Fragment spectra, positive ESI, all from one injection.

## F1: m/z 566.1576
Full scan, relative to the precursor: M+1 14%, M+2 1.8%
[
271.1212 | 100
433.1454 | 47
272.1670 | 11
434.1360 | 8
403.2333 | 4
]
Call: Ion formula probably C26H29O14+. What was isolated is the M+1 isotope of that ion. Retention 45.3 min. Collision energy 35.

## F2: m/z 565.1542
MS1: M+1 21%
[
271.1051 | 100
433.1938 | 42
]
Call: Ion formula probably C26H29O14+. A better scan would help confirm this. Much of the strong signal is not assigned to this ion. Retention 45.3 min. Collision energy 35.

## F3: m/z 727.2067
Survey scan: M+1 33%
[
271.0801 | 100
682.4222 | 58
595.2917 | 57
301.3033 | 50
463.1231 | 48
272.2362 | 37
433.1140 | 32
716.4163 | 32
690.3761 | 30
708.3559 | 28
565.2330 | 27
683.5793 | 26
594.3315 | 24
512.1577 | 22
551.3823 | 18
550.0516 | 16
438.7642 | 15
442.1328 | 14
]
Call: Ion formula probably C32H39O19+. Much of the strong signal is not assigned to this ion. Retention 44.2 min. Collision energy 35.

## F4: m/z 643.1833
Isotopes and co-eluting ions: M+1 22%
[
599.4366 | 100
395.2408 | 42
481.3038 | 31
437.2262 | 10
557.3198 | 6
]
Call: Ion formula probably C26H36NaO17+. Another ion of the same compound would help confirm this. Much of the strong signal is not assigned to this ion. Retention 43.6 min. Collision energy 35.

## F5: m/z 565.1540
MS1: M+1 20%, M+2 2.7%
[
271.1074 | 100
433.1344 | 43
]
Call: Ion formula probably C26H29O14+. A better scan would help confirm this. Much of the strong signal is not assigned to this ion. Retention 45.2 min. Collision energy 35.

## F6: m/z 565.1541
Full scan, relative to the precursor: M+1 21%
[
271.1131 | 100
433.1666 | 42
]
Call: Ion formula C26H29O14+; adduct and structure open. A better scan would help confirm this. Retention 45.3 min. Collision energy 35.

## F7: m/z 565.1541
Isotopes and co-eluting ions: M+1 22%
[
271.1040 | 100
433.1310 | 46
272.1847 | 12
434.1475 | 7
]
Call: Ion formula C26H29O14+; adduct and structure open. A better scan would help confirm this. Retention 45.4 min. Collision energy 35.

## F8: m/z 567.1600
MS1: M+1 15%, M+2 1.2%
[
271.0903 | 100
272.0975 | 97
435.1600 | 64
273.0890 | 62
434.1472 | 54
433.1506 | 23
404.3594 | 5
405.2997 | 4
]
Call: Ion formula probably C26H29O14+. What was isolated is the M+2 isotope of that ion. Retention 45.3 min. Collision energy 35.

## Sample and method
Listed for the study as a whole: Petroselinum crispum, blank sample
Instrument: LTQ-FT (Thermo Fisher Scientific)
This injection: organism: Petroselinum crispum; tissue: root; treatment: cultivation shelf grown, 15N labeled; cultivar: Paramount
Dataset: LC-MS analysis of parsley
